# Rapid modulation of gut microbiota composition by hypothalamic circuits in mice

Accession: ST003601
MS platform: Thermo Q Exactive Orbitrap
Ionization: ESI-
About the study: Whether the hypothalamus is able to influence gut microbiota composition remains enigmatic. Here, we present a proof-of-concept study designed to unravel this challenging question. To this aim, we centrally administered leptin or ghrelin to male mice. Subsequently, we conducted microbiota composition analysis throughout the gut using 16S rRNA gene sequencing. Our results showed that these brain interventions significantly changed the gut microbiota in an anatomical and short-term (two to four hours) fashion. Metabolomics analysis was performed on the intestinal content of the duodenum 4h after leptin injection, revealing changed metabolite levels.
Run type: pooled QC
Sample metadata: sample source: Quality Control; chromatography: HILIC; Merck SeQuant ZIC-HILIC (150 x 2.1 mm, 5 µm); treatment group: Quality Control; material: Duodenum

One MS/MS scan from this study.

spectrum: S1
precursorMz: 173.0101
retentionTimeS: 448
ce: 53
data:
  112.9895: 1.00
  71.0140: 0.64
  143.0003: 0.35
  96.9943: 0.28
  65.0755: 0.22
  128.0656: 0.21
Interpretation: Composition C6H5O6-; not identified further.
